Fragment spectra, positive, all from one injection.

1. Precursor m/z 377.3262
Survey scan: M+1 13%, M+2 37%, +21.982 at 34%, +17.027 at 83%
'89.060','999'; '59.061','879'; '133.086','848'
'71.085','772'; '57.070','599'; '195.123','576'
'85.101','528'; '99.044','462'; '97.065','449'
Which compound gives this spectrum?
Tentatively 2-[2-[2-(2-tridecoxyethoxy)ethoxy]ethoxy]ethanol, CCCCCCCCCCCCCOCCOCCOCCOCCO or a related isomer (C21H44O5, [M+H]+). Estimated probability 0.55. Elutes at 3.2 min. CE 30.
Ranked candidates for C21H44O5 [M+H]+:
2-[2-[2-(2-tridecoxyethoxy)ethoxy]ethoxy]ethanol, CCCCCCCCCCCCCOCCOCCOCCOCCO 55%
something else 45%
Peaks:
57.070: C4H9+
71.085: C5H11+
85.101: C6H13+
97.065: C6H9O+
99.044: C5H7O2+
195.123: C8H19O5+

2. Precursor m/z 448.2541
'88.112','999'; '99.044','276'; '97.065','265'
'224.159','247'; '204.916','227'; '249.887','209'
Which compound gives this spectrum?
Low-mass fragments fit 99.044 C5H7O2+, 97.065 C6H9O+, 88.112 C5H14N+. No confident formula. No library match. The spectrum may be mixed. Elutes at 3.2 min. CE 30.

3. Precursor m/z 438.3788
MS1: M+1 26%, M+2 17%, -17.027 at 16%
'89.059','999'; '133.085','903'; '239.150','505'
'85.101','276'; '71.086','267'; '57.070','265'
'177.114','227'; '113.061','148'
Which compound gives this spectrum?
Likely formula C23H48O6 ([M+NH4]+, ion C23H52NO6+). Estimated probability 0.87. Elutes at 3.2 min. CE 30.
Ranked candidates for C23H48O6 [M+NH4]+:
2-[2-[2-[2-(2-tridecoxyethoxy)ethoxy]ethoxy]ethoxy]ethanol, CCCCCCCCCCCCCOCCOCCOCCOCCOCCO 13%
CCCCCCCCCCCC(C)OCCOCCOCCOCCOCCO (in silico) 8%
CCCCCCCC(CCCCC)OCCOCCOCCOCCOCCO 3%
something else 76%
Peaks:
57.070: C4H9+
71.086: C5H11+
85.101: C6H13+

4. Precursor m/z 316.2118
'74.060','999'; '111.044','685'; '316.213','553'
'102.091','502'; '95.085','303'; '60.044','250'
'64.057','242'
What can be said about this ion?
Tentative composition C16H30NO5+. Estimated probability 0.69. The spectrum may be mixed. Elutes at 3.2 min. CE 30.
Peaks:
60.044: C2H6NO+
74.060: C3H8NO+
95.085: C7H11+
102.091: C5H12NO+
111.044: C6H7O2+
316.213: C16H30NO5+ (precursor)

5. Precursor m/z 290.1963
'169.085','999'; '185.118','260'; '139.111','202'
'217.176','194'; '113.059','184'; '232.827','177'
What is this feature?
Tentative composition C14H28NO5+. A better scan would help confirm this. Much of the strong signal is not assigned to this ion. The spectrum may be mixed. Elutes at 3.2 min. CE 30.

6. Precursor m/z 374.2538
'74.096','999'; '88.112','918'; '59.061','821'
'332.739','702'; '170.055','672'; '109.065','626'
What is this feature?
Tentative composition C19H36NO6+. A better scan would help confirm this. Estimated probability 0.88. The spectrum may be mixed. Elutes at 3.2 min. CE 30.
Peaks:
74.096: C4H12N+
88.112: C5H14N+
109.065: C7H9O+

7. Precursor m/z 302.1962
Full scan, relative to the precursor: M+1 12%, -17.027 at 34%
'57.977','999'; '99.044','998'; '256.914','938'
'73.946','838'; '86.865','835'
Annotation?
The ion is C15H28NO5+. A better scan would help confirm this. Much of the strong signal is not assigned to this ion. Elutes at 3.2 min. CE 30.

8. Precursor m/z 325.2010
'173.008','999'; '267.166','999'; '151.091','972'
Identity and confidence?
The ion is C18H29O5+. A better scan would help confirm this. Much of the strong signal is not assigned to this ion. The spectrum may be mixed. Elutes at 3.2 min. CE 30.

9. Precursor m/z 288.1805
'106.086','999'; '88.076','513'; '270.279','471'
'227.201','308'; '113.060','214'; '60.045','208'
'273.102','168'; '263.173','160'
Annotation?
Tentative composition C14H26NO5+. Estimated probability 0.76. The spectrum may be mixed. Elutes at 3.2 min. CE 30.
Peaks:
60.045: C2H6NO+
88.076: C4H10NO+
106.086: C4H12NO2+
113.060: C6H9O2+

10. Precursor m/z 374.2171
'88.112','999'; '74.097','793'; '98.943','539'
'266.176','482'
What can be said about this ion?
Tentative composition C18H32NO7+. A better scan would help confirm this. Estimated probability 0.83. The spectrum may be mixed. Elutes at 3.2 min. CE 30.
Peaks:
74.097: C4H12N+
88.112: C5H14N+

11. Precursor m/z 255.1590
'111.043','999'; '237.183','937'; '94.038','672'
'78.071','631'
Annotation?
Tentative composition C14H23O4+. A better scan would help confirm this. Much of the strong signal is not assigned to this ion. The spectrum may be mixed. Elutes at 3.2 min. CE 30.

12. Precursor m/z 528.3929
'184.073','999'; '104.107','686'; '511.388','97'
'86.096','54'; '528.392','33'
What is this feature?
Low-mass fragments fit 104.107 C5H14NO+, 86.096 C5H12N+. Commonly read as 104.107 (choline), though other structures fit. No confident formula. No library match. Elutes at 3.2 min. CE 30.

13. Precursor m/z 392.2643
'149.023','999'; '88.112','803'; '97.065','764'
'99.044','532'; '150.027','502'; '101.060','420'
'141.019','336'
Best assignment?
Tentative composition C19H38NO7+. Estimated probability 0.51. The spectrum may be mixed. Elutes at 3.2 min. CE 30.
Peaks:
88.112: C5H14N+
97.065: C6H9O+
99.044: C5H7O2+
101.060: C5H9O2+
149.023: C8H5O3+

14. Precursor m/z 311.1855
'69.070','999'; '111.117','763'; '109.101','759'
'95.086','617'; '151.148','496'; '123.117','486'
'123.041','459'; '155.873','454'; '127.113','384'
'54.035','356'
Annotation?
Tentative composition C17H27O5+. The call may need more than this one scan. Estimated probability 0.80. The spectrum may be mixed. Elutes at 3.2 min. CE 30.
Peaks:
69.070: C5H9+
95.086: C7H11+
109.101: C8H13+
111.117: C8H15+
123.117: C9H15+
151.148: C11H19+

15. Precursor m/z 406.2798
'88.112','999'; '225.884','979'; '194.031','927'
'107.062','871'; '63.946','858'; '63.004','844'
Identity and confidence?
Tentative composition C20H40NO7+. A better scan would help confirm this. Much of the strong signal is not assigned to this ion. The spectrum may be mixed. Elutes at 3.2 min. CE 30.

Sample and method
Sample origin: Caenorhabditis elegans
Instrument: Thermo Orbitrap ID-X Tribrid
Run details: method: positive mode lipidomics, C18; material: whole worms (day 1 adults); medium: NGM plates with OP50, 51 mM NaCl; time: day 1 adult; genotype: wild type; chromatography: Reversed phase; Thermo Accucore Vanquish C18+ UHPLC (100 x 2.1mm, 1.5um)
Project: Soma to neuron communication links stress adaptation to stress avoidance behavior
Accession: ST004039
